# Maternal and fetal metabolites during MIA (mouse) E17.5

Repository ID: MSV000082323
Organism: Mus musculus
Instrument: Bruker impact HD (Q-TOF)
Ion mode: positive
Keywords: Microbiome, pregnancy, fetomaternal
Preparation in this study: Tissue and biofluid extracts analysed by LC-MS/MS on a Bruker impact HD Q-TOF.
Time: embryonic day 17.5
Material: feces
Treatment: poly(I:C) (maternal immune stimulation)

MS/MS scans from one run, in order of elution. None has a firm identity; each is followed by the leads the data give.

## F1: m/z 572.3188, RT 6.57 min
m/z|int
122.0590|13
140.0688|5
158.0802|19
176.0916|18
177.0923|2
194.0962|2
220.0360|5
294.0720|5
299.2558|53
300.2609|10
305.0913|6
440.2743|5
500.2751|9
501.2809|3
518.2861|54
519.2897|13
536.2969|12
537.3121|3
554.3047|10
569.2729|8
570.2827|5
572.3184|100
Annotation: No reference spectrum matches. No formula scored well. Losses from the precursor: H2O to 554.3047, 2 H2O to 536.2969, 3 H2O to 518.2861.

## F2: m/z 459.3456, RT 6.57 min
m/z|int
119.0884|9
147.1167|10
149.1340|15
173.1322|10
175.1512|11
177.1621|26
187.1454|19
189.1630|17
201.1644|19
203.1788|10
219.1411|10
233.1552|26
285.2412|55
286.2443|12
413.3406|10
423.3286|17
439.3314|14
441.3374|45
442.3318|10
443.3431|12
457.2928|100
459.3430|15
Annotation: Ion formula probably C29H47O4+. A better scan would help confirm this.

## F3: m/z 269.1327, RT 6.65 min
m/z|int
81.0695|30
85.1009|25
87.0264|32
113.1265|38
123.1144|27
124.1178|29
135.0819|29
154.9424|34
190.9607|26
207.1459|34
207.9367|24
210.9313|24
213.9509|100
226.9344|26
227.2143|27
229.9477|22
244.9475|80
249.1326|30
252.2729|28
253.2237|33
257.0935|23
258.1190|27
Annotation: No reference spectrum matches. No formula scored well. By mass alone: 85.1009 C6H13+, 81.0695 C6H9+.

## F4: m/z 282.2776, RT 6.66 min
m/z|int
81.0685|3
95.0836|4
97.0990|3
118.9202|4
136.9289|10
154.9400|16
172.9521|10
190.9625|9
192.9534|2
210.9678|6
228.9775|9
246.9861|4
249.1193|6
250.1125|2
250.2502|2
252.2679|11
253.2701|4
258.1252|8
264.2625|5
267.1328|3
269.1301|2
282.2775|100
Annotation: Ion formula probably C18H36NO+. A better scan would help confirm this.

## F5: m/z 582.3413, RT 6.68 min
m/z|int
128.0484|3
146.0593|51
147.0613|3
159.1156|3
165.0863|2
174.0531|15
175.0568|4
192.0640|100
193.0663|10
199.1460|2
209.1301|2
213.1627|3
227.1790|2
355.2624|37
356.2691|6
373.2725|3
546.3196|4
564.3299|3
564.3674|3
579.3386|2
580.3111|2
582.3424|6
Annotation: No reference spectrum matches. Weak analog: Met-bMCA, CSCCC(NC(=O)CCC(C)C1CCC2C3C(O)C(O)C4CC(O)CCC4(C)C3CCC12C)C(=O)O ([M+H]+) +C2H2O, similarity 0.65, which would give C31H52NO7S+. Tentative formulas, best first: C31H52NO7S+ (score 0.34, explains 88%).

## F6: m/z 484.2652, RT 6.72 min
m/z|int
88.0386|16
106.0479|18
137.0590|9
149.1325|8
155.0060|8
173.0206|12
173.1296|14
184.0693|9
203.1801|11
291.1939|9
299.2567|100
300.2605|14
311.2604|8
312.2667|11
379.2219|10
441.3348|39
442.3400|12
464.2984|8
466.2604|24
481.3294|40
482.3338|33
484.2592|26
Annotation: Tentatively the lipid LPS 15:0 (C21H42NO9P, [M+H]+).

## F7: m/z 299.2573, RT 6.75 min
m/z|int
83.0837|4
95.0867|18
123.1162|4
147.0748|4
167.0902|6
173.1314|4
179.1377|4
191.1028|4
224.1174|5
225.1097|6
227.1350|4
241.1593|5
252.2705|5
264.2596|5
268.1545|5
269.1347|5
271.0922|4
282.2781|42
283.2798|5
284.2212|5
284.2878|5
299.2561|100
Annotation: Ion formula probably C18H35O3+.

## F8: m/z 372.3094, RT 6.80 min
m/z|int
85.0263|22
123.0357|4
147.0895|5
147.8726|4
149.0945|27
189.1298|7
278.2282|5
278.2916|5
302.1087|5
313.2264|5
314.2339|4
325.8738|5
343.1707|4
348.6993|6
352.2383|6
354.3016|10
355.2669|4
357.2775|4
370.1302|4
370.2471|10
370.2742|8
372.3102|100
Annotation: Ion formula C21H42NO4+; adduct and structure open. A better scan would help confirm this.

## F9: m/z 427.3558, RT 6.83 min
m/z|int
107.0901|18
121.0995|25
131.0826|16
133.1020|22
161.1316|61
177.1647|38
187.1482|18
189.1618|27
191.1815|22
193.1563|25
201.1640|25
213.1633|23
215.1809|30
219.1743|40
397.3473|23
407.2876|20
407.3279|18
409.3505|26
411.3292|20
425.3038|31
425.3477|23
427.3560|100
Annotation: Ion formula C29H47O2+; adduct and structure open.

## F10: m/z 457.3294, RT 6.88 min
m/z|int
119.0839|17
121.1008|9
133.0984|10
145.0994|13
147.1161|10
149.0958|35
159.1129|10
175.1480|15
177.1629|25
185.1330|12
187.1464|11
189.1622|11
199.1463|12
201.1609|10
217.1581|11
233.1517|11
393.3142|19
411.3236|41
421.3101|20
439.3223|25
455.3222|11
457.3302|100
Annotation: C29H45O4+; most likely C29H44O4 as [M+H]+. No structure assigned.
Fragment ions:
  119.0839: C9H11+
  121.1008: C9H13+
  145.0994: C11H13+
  147.1161: C11H15+
  149.0958: C10H13O+
  175.1480: C13H19+
  177.1629: C13H21+
  187.1464: C14H19+
  189.1622: C14H21+
  199.1463: C15H19+
  217.1581: C15H21O+
  233.1517: C15H21O2+
  393.3142: C28H41O+
  411.3236: C28H43O2+
  421.3101: C29H41O2+
  457.3302: C29H45O4+ (precursor)

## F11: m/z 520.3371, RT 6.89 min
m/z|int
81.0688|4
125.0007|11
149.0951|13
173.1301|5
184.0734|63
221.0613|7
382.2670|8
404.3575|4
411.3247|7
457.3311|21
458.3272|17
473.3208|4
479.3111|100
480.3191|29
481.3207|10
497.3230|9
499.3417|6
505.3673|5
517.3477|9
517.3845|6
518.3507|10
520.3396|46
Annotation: Ion formula probably C26H51NO7P+.
Fragment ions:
  81.0688: C6H9+
  149.0951: C10H13O+
  382.2670: C18H41NO5P+
  479.3111: C24H48O7P+
  520.3396: C26H51NO7P+ (precursor)

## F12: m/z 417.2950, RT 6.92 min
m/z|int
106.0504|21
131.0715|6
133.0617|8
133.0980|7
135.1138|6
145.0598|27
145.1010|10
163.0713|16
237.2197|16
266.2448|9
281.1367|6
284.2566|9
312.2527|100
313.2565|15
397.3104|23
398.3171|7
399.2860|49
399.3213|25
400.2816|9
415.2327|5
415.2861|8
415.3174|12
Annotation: Ion formula probably C21H41N2O6+. A better scan would help confirm this.
Fragment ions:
  145.0598: C5H9N2O3+
  145.1010: C11H13+
  163.0713: C5H11N2O4+
  237.2197: C16H29O+
  266.2448: C17H32NO+
  284.2566: C17H34NO2+
  312.2527: C18H34NO3+

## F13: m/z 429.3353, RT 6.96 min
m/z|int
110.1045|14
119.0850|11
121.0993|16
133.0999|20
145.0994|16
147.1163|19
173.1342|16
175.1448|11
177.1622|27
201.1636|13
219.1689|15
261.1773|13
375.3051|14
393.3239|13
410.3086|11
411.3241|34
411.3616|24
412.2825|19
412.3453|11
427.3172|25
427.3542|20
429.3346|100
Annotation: Ion formula C28H45O3+; adduct and structure open.

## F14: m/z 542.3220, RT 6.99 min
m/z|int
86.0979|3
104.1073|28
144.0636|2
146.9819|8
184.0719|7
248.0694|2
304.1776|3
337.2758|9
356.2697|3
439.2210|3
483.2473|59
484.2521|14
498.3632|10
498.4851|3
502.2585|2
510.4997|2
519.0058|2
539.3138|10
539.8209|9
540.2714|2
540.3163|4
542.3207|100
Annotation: C26H50NNaO7P+; most likely C26H50NO7P as [M+Na]+. No structure assigned.
Fragment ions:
  104.1073: C5H14NO+
  146.9819: C2H5NaO4P+
  337.2758: C24H35N+•
  439.2210: C21H37NaO6P+
  483.2473: C23H41NaO7P+
  542.3207: C26H50NNaO7P+ (precursor)

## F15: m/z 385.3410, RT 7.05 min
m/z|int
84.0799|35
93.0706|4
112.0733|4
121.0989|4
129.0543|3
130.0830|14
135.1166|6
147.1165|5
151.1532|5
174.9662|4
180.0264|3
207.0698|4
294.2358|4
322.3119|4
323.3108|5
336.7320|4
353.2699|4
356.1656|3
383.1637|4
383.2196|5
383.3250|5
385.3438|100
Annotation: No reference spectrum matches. No formula scored well. By mass alone: 147.1165 C11H15+, 135.1166 C10H15+, 129.0543 C6H9O3+, 84.0799 C5H10N+. Possible markers: 84.0799 (lysine or pipecolate immonium).

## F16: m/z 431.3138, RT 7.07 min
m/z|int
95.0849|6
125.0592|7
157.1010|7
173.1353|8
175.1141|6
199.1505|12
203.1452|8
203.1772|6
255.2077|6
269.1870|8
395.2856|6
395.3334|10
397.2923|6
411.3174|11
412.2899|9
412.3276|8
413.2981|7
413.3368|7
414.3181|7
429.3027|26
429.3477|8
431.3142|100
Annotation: Ion formula probably C27H43O4+.

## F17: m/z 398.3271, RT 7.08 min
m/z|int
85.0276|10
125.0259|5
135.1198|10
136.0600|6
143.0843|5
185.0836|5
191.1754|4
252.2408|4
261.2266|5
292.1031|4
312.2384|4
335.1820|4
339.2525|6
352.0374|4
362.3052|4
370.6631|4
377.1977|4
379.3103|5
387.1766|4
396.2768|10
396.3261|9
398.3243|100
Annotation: Ion formula C23H44NO4+; adduct and structure open. A better scan would help confirm this.

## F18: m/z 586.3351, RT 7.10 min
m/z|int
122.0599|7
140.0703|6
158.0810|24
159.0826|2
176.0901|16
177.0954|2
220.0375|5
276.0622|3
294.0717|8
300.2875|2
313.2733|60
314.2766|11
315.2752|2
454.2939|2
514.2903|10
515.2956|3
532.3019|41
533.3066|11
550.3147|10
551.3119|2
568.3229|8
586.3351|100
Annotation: C26H53NO11P+; most likely C26H52NO11P as [M+H]+. No structure assigned.
Fragment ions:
  122.0599: C7H8NO+
  140.0703: C7H10NO2+
  158.0810: C7H12NO3+
  176.0901: C7H14NO4+
  294.0717: C10H17NO7P+
  313.2733: C19H37O3+
  514.2903: C26H45NO7P+
  532.3019: C26H47NO8P+
  568.3229: C26H51NO10P+
  586.3351: C26H53NO11P+ (precursor)

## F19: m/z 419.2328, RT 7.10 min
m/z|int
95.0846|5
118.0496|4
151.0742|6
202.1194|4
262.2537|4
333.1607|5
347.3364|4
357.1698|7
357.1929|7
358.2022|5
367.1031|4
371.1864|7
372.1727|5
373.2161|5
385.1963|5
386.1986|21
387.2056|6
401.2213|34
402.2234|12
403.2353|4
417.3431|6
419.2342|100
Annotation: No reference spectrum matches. No formula scored well. Losses from the precursor: H2O to 401.2213, CH4O to 387.2056. By mass alone: 118.0496 C4H8NO3+, 95.0846 C7H11+.

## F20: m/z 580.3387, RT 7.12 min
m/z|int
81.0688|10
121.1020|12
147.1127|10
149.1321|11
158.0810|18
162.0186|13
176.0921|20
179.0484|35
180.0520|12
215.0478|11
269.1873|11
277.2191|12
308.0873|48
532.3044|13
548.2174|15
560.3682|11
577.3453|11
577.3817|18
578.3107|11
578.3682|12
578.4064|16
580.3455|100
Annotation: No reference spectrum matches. No formula scored well. By mass alone: 158.0810 C7H12NO3+, 149.1321 C11H17+, 81.0688 C6H9+.

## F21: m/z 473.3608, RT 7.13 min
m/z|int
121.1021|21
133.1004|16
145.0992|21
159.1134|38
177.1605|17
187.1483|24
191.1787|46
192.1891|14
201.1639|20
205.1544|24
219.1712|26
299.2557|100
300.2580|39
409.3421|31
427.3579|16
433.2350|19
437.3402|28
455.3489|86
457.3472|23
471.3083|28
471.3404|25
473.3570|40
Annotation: Ion formula C30H49O4+; adduct and structure open.

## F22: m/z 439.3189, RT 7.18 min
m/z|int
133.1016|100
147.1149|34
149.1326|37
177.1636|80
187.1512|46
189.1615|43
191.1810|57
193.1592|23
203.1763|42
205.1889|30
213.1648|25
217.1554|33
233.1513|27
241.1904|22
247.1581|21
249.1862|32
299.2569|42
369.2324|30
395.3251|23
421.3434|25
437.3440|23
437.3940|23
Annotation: Ion formula C29H43O3+; adduct and structure open. A better scan would help confirm this.
